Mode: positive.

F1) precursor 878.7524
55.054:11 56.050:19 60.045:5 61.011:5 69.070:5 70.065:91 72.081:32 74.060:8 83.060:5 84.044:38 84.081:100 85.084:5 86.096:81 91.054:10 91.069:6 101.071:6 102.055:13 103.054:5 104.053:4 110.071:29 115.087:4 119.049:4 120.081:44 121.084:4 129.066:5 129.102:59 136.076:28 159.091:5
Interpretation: Low-mass fragments fit 136.076 C8H10NO+, 129.102 C6H13N2O+, 120.081 C8H10N+, 110.071 C5H8N3+, 102.055 C4H8NO2+, 101.071 C4H9N2O+, 91.054 C7H7+, 86.096 C5H12N+, 84.081 C5H10N+, 84.044 C4H6NO+, 83.060 C4H7N2+, 74.060 C3H8NO+, 72.081 C4H10N+, 70.065 C4H8N+, 69.070 C5H9+, 56.050 C3H6N+, 55.054 C4H7+. Commonly read as 136.076 (tyrosine immonium), 120.081 (phenylalanine immonium), 110.071 (histidine immonium), though other structures fit. Formula: undetermined. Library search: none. Observed at 315 s.

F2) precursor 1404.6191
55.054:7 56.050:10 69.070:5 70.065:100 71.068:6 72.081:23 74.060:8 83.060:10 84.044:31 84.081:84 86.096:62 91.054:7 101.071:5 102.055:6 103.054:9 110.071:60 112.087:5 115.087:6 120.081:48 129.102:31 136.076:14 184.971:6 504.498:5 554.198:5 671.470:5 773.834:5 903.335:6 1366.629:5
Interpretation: Low-mass fragments fit 136.076 C8H10NO+, 129.102 C6H13N2O+, 120.081 C8H10N+, 115.087 C5H11N2O+, 112.087 C5H10N3+, 110.071 C5H8N3+, 103.054 C8H7+, 102.055 C4H8NO2+, 101.071 C4H9N2O+, 91.054 C7H7+, 86.096 C5H12N+, 84.081 C5H10N+, 84.044 C4H6NO+, 83.060 C4H7N2+, 74.060 C3H8NO+, 72.081 C4H10N+, 70.065 C4H8N+, 69.070 C5H9+, 56.050 C3H6N+, 55.054 C4H7+. Commonly read as 120.081 (phenylalanine immonium), 110.071 (histidine immonium), 86.096 (leucine or isoleucine immonium), though other structures fit. Formula: undetermined. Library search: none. Observed at 314 s.

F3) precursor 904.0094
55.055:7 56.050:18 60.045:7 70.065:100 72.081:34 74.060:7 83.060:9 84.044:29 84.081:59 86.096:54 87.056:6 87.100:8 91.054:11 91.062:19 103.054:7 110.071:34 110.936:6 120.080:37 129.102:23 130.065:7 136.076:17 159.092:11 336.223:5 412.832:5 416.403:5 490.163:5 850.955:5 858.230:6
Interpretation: Low-mass fragments fit 159.092 C10H11N2+, 130.065 C9H8N+, 120.080 C8H10N+, 110.071 C5H8N3+, 103.054 C8H7+, 91.054 C7H7+, 87.056 C3H7N2O+, 86.096 C5H12N+, 84.081 C5H10N+, 84.044 C4H6NO+, 83.060 C4H7N2+, 74.060 C3H8NO+, 72.081 C4H10N+, 70.065 C4H8N+, 60.045 C2H6NO+, 56.050 C3H6N+, 55.055 C4H7+. Commonly read as 120.080 (phenylalanine immonium), 110.071 (histidine immonium), 86.096 (leucine or isoleucine immonium), though other structures fit. Formula: undetermined. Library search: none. Observed at 315 s.

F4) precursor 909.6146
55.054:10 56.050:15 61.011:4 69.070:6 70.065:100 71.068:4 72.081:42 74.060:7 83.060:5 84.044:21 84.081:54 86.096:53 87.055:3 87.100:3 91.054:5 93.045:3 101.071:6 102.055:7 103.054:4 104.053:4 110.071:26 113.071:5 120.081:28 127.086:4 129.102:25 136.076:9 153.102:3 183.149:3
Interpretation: Low-mass fragments fit 136.076 C8H10NO+, 129.102 C6H13N2O+, 120.081 C8H10N+, 110.071 C5H8N3+, 102.055 C4H8NO2+, 101.071 C4H9N2O+, 86.096 C5H12N+, 84.081 C5H10N+, 84.044 C4H6NO+, 83.060 C4H7N2+, 74.060 C3H8NO+, 72.081 C4H10N+, 70.065 C4H8N+, 69.070 C5H9+, 56.050 C3H6N+, 55.054 C4H7+. Commonly read as 120.081 (phenylalanine immonium), 110.071 (histidine immonium), 86.096 (leucine or isoleucine immonium), though other structures fit. Formula: undetermined. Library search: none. Observed at 313 s.

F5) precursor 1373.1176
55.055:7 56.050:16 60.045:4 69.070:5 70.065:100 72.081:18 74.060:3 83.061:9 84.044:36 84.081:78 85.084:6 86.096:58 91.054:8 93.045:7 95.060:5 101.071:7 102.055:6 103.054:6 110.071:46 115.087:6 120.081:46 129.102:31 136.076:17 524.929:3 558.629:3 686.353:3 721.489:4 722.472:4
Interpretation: Low-mass fragments fit 136.076 C8H10NO+, 129.102 C6H13N2O+, 120.081 C8H10N+, 115.087 C5H11N2O+, 110.071 C5H8N3+, 103.054 C8H7+, 102.055 C4H8NO2+, 101.071 C4H9N2O+, 93.045 C5H5N2+, 91.054 C7H7+, 86.096 C5H12N+, 84.081 C5H10N+, 84.044 C4H6NO+, 83.061 C4H7N2+, 72.081 C4H10N+, 70.065 C4H8N+, 69.070 C5H9+, 56.050 C3H6N+, 55.055 C4H7+. Commonly read as 136.076 (tyrosine immonium), 120.081 (phenylalanine immonium), 110.071 (histidine immonium), though other structures fit. Formula: undetermined. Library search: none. Observed at 318 s.

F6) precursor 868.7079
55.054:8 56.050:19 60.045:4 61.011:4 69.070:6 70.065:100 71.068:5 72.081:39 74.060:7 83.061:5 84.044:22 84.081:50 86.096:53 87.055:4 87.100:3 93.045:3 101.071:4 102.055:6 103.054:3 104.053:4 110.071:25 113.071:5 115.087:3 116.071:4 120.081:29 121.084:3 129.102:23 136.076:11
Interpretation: Low-mass fragments fit 136.076 C8H10NO+, 129.102 C6H13N2O+, 120.081 C8H10N+, 113.071 C5H9N2O+, 110.071 C5H8N3+, 102.055 C4H8NO2+, 86.096 C5H12N+, 84.081 C5H10N+, 84.044 C4H6NO+, 74.060 C3H8NO+, 72.081 C4H10N+, 70.065 C4H8N+, 69.070 C5H9+, 56.050 C3H6N+, 55.054 C4H7+. Commonly read as 120.081 (phenylalanine immonium), 110.071 (histidine immonium), 86.096 (leucine or isoleucine immonium), though other structures fit. Formula: undetermined. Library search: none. Observed at 317 s.

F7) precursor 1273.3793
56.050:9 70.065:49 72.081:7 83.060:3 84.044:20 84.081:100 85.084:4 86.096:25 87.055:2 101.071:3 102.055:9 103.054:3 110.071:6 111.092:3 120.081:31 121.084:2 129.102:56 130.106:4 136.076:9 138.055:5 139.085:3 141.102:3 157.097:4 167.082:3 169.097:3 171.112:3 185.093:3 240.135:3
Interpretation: Low-mass fragments fit 138.055 C7H8NO2+, 136.076 C8H10NO+, 129.102 C6H13N2O+, 120.081 C8H10N+, 110.071 C5H8N3+, 102.055 C4H8NO2+, 86.096 C5H12N+, 84.081 C5H10N+, 84.044 C4H6NO+, 72.081 C4H10N+, 70.065 C4H8N+, 56.050 C3H6N+. Commonly read as 120.081 (phenylalanine immonium), 86.096 (leucine or isoleucine immonium), 84.081 (lysine or pipecolate immonium), though other structures fit. Formula: undetermined. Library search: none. Observed at 318 s.

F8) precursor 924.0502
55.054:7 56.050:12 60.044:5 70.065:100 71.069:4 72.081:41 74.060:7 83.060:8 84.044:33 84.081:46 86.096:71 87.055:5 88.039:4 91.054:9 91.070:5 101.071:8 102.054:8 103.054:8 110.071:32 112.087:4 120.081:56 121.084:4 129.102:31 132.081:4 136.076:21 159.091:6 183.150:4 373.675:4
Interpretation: Low-mass fragments fit 159.091 C10H11N2+, 136.076 C8H10NO+, 129.102 C6H13N2O+, 120.081 C8H10N+, 110.071 C5H8N3+, 103.054 C8H7+, 102.054 C4H8NO2+, 101.071 C4H9N2O+, 91.054 C7H7+, 87.055 C3H7N2O+, 86.096 C5H12N+, 84.081 C5H10N+, 84.044 C4H6NO+, 83.060 C4H7N2+, 74.060 C3H8NO+, 72.081 C4H10N+, 70.065 C4H8N+, 60.044 C2H6NO+, 56.050 C3H6N+, 55.054 C4H7+. Commonly read as 136.076 (tyrosine immonium), 120.081 (phenylalanine immonium), 110.071 (histidine immonium), though other structures fit. Formula: undetermined. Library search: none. Observed at 319 s.

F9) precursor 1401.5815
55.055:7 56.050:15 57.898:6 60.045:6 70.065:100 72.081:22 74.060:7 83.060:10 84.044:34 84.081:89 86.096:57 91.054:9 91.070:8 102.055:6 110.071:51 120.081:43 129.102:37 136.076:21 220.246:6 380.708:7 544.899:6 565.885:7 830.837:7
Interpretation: Low-mass fragments fit 136.076 C8H10NO+, 129.102 C6H13N2O+, 120.081 C8H10N+, 110.071 C5H8N3+, 102.055 C4H8NO2+, 91.054 C7H7+, 86.096 C5H12N+, 84.081 C5H10N+, 84.044 C4H6NO+, 83.060 C4H7N2+, 74.060 C3H8NO+, 72.081 C4H10N+, 70.065 C4H8N+, 60.045 C2H6NO+, 56.050 C3H6N+, 55.055 C4H7+. Commonly read as 136.076 (tyrosine immonium), 120.081 (phenylalanine immonium), 110.071 (histidine immonium), though other structures fit. Formula: undetermined. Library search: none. Observed at 318 s.

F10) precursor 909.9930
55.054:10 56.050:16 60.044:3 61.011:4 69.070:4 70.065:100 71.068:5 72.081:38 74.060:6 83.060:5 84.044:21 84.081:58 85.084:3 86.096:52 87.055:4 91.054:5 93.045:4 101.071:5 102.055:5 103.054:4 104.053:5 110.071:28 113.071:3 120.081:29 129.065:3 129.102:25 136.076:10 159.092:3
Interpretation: Low-mass fragments fit 136.076 C8H10NO+, 129.102 C6H13N2O+, 120.081 C8H10N+, 110.071 C5H8N3+, 102.055 C4H8NO2+, 101.071 C4H9N2O+, 86.096 C5H12N+, 84.081 C5H10N+, 84.044 C4H6NO+, 74.060 C3H8NO+, 72.081 C4H10N+, 70.065 C4H8N+, 56.050 C3H6N+, 55.054 C4H7+. Commonly read as 120.081 (phenylalanine immonium), 110.071 (histidine immonium), 86.096 (leucine or isoleucine immonium), though other structures fit. Formula: undetermined. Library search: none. Observed at 314 s.

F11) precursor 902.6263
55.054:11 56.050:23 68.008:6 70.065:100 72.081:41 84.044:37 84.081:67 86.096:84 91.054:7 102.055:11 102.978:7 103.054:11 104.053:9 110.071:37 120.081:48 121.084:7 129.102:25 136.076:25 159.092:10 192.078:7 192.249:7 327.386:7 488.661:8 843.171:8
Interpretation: Low-mass fragments fit 159.092 C10H11N2+, 136.076 C8H10NO+, 129.102 C6H13N2O+, 120.081 C8H10N+, 110.071 C5H8N3+, 103.054 C8H7+, 102.055 C4H8NO2+, 91.054 C7H7+, 86.096 C5H12N+, 84.081 C5H10N+, 84.044 C4H6NO+, 72.081 C4H10N+, 70.065 C4H8N+, 56.050 C3H6N+, 55.054 C4H7+. Commonly read as 136.076 (tyrosine immonium), 120.081 (phenylalanine immonium), 110.071 (histidine immonium), though other structures fit. Formula: undetermined. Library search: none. Observed at 316 s.

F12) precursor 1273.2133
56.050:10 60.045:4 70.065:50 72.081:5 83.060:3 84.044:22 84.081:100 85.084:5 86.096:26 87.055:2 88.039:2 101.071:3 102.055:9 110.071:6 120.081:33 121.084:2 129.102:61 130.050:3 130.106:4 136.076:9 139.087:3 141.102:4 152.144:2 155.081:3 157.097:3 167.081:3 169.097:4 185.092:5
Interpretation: Low-mass fragments fit 136.076 C8H10NO+, 129.102 C6H13N2O+, 120.081 C8H10N+, 110.071 C5H8N3+, 102.055 C4H8NO2+, 86.096 C5H12N+, 84.081 C5H10N+, 84.044 C4H6NO+, 72.081 C4H10N+, 70.065 C4H8N+, 56.050 C3H6N+. Commonly read as 120.081 (phenylalanine immonium), 86.096 (leucine or isoleucine immonium), 84.081 (lysine or pipecolate immonium), though other structures fit. Formula: undetermined. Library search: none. Observed at 316 s.

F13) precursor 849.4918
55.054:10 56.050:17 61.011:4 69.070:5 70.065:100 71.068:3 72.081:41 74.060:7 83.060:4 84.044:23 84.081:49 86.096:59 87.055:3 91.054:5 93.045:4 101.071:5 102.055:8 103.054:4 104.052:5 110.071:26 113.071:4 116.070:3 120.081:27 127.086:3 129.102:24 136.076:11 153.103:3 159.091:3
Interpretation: Low-mass fragments fit 136.076 C8H10NO+, 129.102 C6H13N2O+, 120.081 C8H10N+, 110.071 C5H8N3+, 102.055 C4H8NO2+, 101.071 C4H9N2O+, 91.054 C7H7+, 86.096 C5H12N+, 84.081 C5H10N+, 84.044 C4H6NO+, 74.060 C3H8NO+, 72.081 C4H10N+, 70.065 C4H8N+, 56.050 C3H6N+, 55.054 C4H7+. Commonly read as 120.081 (phenylalanine immonium), 110.071 (histidine immonium), 86.096 (leucine or isoleucine immonium), though other structures fit. Formula: undetermined. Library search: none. Observed at 314 s.

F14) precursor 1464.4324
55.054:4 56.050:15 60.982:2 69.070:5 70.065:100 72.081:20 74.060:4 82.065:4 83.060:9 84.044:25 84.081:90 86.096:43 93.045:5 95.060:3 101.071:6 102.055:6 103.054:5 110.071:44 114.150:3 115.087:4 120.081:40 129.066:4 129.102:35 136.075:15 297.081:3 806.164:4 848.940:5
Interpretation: Low-mass fragments fit 136.075 C8H10NO+, 129.102 C6H13N2O+, 120.081 C8H10N+, 110.071 C5H8N3+, 102.055 C4H8NO2+, 101.071 C4H9N2O+, 86.096 C5H12N+, 84.081 C5H10N+, 84.044 C4H6NO+, 83.060 C4H7N2+, 72.081 C4H10N+, 70.065 C4H8N+, 69.070 C5H9+, 56.050 C3H6N+. Commonly read as 136.075 (tyrosine immonium), 120.081 (phenylalanine immonium), 110.071 (histidine immonium), though other structures fit. Formula: undetermined. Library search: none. Observed at 315 s.

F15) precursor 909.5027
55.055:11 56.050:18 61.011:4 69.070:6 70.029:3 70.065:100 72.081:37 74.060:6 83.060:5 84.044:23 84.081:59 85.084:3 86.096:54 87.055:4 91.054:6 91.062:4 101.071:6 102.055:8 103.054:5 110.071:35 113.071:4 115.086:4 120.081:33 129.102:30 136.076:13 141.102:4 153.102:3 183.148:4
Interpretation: Low-mass fragments fit 136.076 C8H10NO+, 129.102 C6H13N2O+, 120.081 C8H10N+, 110.071 C5H8N3+, 103.054 C8H7+, 102.055 C4H8NO2+, 101.071 C4H9N2O+, 91.054 C7H7+, 86.096 C5H12N+, 84.081 C5H10N+, 84.044 C4H6NO+, 74.060 C3H8NO+, 72.081 C4H10N+, 70.065 C4H8N+, 69.070 C5H9+, 56.050 C3H6N+, 55.055 C4H7+. Commonly read as 120.081 (phenylalanine immonium), 110.071 (histidine immonium), 86.096 (leucine or isoleucine immonium), though other structures fit. Formula: undetermined. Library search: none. Observed at 317 s.

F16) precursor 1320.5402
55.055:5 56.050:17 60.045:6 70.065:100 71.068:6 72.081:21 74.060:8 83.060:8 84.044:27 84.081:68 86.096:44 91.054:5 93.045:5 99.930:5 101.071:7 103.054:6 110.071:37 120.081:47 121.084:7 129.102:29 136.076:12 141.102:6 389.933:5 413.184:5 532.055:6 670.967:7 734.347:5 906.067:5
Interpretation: Low-mass fragments fit 136.076 C8H10NO+, 129.102 C6H13N2O+, 120.081 C8H10N+, 110.071 C5H8N3+, 103.054 C8H7+, 101.071 C4H9N2O+, 93.045 C5H5N2+, 86.096 C5H12N+, 84.081 C5H10N+, 84.044 C4H6NO+, 83.060 C4H7N2+, 74.060 C3H8NO+, 72.081 C4H10N+, 70.065 C4H8N+, 60.045 C2H6NO+, 56.050 C3H6N+, 55.055 C4H7+. Commonly read as 120.081 (phenylalanine immonium), 110.071 (histidine immonium), 86.096 (leucine or isoleucine immonium), though other structures fit. Formula: undetermined. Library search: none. Observed at 317 s.

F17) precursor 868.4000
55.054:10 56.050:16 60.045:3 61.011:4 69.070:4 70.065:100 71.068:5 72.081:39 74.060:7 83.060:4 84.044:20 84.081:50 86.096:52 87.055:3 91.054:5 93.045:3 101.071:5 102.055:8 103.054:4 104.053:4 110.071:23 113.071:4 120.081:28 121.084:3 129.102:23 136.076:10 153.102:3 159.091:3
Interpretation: Low-mass fragments fit 136.076 C8H10NO+, 129.102 C6H13N2O+, 120.081 C8H10N+, 110.071 C5H8N3+, 102.055 C4H8NO2+, 86.096 C5H12N+, 84.081 C5H10N+, 84.044 C4H6NO+, 74.060 C3H8NO+, 72.081 C4H10N+, 70.065 C4H8N+, 56.050 C3H6N+, 55.054 C4H7+. Commonly read as 120.081 (phenylalanine immonium), 110.071 (histidine immonium), 86.096 (leucine or isoleucine immonium), though other structures fit. Formula: undetermined. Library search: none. Observed at 315 s.

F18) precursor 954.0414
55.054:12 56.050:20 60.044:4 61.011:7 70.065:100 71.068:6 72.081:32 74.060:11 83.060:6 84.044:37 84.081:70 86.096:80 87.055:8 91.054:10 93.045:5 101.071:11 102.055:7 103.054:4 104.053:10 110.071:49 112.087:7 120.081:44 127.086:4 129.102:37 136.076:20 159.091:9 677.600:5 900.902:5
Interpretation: Low-mass fragments fit 159.091 C10H11N2+, 136.076 C8H10NO+, 129.102 C6H13N2O+, 120.081 C8H10N+, 112.087 C5H10N3+, 110.071 C5H8N3+, 102.055 C4H8NO2+, 101.071 C4H9N2O+, 91.054 C7H7+, 87.055 C3H7N2O+, 86.096 C5H12N+, 84.081 C5H10N+, 84.044 C4H6NO+, 83.060 C4H7N2+, 74.060 C3H8NO+, 72.081 C4H10N+, 70.065 C4H8N+, 56.050 C3H6N+, 55.054 C4H7+. Commonly read as 136.076 (tyrosine immonium), 120.081 (phenylalanine immonium), 110.071 (histidine immonium), though other structures fit. Formula: undetermined. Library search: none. Observed at 313 s.

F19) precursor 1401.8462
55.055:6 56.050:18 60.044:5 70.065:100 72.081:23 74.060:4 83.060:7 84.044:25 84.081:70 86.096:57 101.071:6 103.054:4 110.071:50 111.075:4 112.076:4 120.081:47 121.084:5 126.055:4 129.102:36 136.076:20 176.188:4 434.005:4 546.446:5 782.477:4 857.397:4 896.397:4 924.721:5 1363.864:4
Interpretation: Low-mass fragments fit 136.076 C8H10NO+, 129.102 C6H13N2O+, 120.081 C8H10N+, 110.071 C5H8N3+, 101.071 C4H9N2O+, 86.096 C5H12N+, 84.081 C5H10N+, 84.044 C4H6NO+, 83.060 C4H7N2+, 72.081 C4H10N+, 70.065 C4H8N+, 56.050 C3H6N+, 55.055 C4H7+. Commonly read as 136.076 (tyrosine immonium), 120.081 (phenylalanine immonium), 110.071 (histidine immonium), though other structures fit. Formula: undetermined. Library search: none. Observed at 318 s.

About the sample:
Organism: Mus musculus
Instrument: Q Exactive
Material: kidney
Extract: 70% methanol
Genotype: wild type
Project: BAAT knockout mouse metabolome
